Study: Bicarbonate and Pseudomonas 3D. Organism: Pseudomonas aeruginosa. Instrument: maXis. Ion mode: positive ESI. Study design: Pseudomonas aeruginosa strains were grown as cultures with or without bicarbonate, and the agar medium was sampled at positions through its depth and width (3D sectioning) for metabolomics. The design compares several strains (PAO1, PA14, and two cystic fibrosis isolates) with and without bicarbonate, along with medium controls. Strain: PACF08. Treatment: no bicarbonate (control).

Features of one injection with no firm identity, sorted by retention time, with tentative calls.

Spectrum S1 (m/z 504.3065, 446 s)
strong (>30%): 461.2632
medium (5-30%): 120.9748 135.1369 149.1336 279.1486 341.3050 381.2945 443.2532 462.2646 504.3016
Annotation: Probably LPE 18:0, C23H48NO7P, as [M+Na]+.
Annotated peaks: 504.3016 C23H48NNaO7P+ (precursor); 461.2632 C21H43NaO7P+ (C2H5N lost); 443.2532 C21H41NaO6P+ (C2H7NO lost); 381.2945 C21H42NaO4+ (C2H6NO3P lost); 341.3050 C21H41O3+ (C2H7NNaO4P lost)

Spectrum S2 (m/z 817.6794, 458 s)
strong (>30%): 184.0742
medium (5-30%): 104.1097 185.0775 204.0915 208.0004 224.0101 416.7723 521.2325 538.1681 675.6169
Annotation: Probably PC O-38:2, C46H90NO7P, as [M+NH4]+.
Annotated peaks: 208.0004 C5H7NO6P+

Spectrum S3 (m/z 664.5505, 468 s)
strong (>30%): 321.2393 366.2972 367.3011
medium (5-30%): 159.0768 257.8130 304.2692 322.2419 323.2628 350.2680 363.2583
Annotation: Best ion formula, uncertain: C40H74NO6+. This scan alone may not settle the call.

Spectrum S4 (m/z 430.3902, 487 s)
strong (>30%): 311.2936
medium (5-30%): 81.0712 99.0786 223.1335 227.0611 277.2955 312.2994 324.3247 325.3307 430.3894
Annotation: Best ion formula, uncertain: C25H52NO4+.
Annotated peaks: 430.3894 C25H52NO4+ (precursor); 324.3247 C21H42NO+ (C4H10O3 lost); 311.2936 C20H39O2+ (C5H13NO2 lost)

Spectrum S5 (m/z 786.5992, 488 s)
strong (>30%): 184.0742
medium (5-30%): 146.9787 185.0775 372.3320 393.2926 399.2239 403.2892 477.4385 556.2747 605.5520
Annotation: Best ion formula, uncertain: C44H85NO8P+. Likely class: Glycerophospholipids.
Annotated peaks: 477.4385 C28H62O3P+

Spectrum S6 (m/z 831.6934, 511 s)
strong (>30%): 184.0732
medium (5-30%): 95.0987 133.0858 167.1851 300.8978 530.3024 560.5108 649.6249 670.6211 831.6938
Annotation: Best ion formula, uncertain: C47H96N2O7P+.
Annotated peaks: 831.6938 C47H96N2O7P+ (precursor); 184.0732 C5H15NO4P+

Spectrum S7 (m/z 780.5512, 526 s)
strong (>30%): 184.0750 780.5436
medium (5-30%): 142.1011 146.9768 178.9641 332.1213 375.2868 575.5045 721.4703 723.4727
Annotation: Best ion formula, uncertain: C44H79NO8P+. Likely class: Glycerophospholipids.
Annotated peaks: 780.5436 C44H79NO8P+ (precursor); 575.5045 C37H67O4+; 375.2868 C24H39O3+; 184.0750 C12H10NO+

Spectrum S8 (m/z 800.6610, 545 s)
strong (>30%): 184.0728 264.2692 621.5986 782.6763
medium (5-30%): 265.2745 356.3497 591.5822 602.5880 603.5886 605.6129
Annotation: Formula: undetermined. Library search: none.

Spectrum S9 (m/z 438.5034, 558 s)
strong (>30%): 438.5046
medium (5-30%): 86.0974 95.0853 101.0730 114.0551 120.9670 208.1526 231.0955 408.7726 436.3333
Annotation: Best ion formula, uncertain: C30H64N+. This scan alone may not settle the call.

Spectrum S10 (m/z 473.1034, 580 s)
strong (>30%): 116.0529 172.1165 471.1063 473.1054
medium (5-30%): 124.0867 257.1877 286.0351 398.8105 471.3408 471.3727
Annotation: Formula: undetermined. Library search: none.

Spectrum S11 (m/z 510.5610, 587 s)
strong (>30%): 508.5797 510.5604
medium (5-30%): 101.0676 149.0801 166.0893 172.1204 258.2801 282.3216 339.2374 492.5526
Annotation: Best ion formula, uncertain: C34H72NO+. This scan alone may not settle the call. Some main peaks are unassigned, so the spectrum may be mixed.

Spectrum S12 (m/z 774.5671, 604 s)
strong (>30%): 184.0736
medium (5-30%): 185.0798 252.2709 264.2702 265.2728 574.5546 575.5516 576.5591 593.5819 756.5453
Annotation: Best ion formula, uncertain: C42H81NO9P+. Likely class: Glycerophospholipids.
Annotated peaks: 575.5516 C35H76O3P+ (C7H5NO6 lost); 574.5546 C38H72NO2+; 264.2702 C18H34N+; 184.0736 C5H15NO4P+

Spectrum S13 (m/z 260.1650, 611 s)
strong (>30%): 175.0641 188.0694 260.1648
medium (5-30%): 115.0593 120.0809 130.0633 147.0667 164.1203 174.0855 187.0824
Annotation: The ion is C16H22NO2+. This scan alone may not settle the call.

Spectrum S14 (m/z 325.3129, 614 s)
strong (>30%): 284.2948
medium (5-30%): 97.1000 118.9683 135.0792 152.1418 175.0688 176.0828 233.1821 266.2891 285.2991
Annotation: Small ions: 97.1000 C7H13+. Formula: undetermined. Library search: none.

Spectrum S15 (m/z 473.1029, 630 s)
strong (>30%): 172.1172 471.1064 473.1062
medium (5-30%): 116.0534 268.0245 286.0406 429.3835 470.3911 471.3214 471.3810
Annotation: Formula: undetermined. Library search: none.

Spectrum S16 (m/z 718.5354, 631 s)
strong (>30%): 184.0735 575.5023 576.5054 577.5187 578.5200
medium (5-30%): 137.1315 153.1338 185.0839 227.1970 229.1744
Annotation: Best ion formula, uncertain: C39H77NO8P+.
Annotated peaks: 577.5187 C37H69O4+ (C2H8NO4P lost); 575.5023 C37H67O4+ (C2H10NO4P lost); 185.0839 C12H11NO+•; 184.0735 C5H15NO4P+; 137.1315 C10H17+

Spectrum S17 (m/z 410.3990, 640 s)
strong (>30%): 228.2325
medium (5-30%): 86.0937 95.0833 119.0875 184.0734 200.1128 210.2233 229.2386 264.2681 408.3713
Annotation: Best ion formula, uncertain: C26H52NO2+.
Annotated peaks: 264.2681 C18H34N+ (C8H18O2 lost); 228.2325 C14H30NO+ (C12H22O lost)

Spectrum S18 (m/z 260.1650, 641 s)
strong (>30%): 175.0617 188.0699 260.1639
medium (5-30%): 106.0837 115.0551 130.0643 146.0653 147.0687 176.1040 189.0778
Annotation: Likely formula C16H21NO2 ([M+H]+, ion C16H22NO2+).
Annotated peaks: 260.1639 C16H22NO2+ (precursor); 189.0778 C11H11NO2+•; 188.0699 C11H10NO2+ (C5H12 lost); 175.0617 C10H9NO2+•; 147.0687 C9H9NO+•; 130.0643 C9H8N+ (C7H14O2 lost); 115.0551 C9H7+ (C7H15NO2 lost)
Structure candidates for C16H21NO2 [M+H]+, most likely first: 2-heptyl-3-hydroxy-4(1H)-Quinolone, CCCCCCCc1nc2ccccc2c(O)c1O 0.13; not listed 0.87

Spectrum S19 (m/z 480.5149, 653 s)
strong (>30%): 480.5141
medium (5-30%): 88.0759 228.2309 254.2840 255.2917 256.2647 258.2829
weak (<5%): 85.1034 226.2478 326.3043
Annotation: Small ions: 88.0759 C4H10NO+. Formula candidates: C32H66NO+ 0.49. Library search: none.

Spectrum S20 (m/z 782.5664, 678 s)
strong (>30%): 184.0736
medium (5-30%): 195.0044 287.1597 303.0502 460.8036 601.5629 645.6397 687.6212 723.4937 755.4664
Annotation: Tentatively the lipid PC 36:4 (C44H80NO8P, [M+H]+).
Annotated peaks: 723.4937 C41H72O8P+ (C3H9N lost); 287.1597 C11H28O6P+; 195.0044 C5H8O6P+; 184.0736 C5H15NO4P+

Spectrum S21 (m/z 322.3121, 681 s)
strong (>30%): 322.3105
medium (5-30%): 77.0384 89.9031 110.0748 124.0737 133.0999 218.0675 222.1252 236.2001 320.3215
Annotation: Small ions: 77.0384 C6H5+. Formula: undetermined. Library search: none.

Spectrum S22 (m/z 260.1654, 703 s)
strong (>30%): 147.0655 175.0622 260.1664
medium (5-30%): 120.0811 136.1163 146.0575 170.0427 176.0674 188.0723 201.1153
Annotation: [M+H]+ of C16H21NO2; probably 2-heptyl-3-hydroxy-4(1H)-Quinolone, CCCCCCCc1nc2ccccc2c(O)c1O or a near isomer.

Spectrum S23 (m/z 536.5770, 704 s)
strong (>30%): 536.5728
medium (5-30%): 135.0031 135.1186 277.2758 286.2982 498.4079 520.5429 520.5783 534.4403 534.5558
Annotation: Best ion formula, uncertain: C36H74NO+. Some main peaks are unassigned, so the spectrum may be mixed.

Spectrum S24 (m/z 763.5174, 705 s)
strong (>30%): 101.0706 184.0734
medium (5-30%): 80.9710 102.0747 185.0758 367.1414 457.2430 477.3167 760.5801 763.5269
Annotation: Small ions: 101.0706 C4H9N2O+. Formula: undetermined. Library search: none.

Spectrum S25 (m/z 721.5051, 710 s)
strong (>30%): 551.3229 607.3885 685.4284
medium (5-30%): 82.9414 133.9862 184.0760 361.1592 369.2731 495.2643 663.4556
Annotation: Best ion formula, uncertain: C44H70N2O4P+. This ion alone may not settle the call.

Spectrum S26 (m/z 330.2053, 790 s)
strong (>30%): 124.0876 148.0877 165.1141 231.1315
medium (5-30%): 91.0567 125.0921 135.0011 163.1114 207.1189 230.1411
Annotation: Formula: undetermined. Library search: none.

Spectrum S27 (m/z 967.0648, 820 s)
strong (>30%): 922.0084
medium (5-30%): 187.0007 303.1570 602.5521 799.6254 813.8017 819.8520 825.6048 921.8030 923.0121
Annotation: Mass differences fit C2H7N to 922.0084. Formula: undetermined. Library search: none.
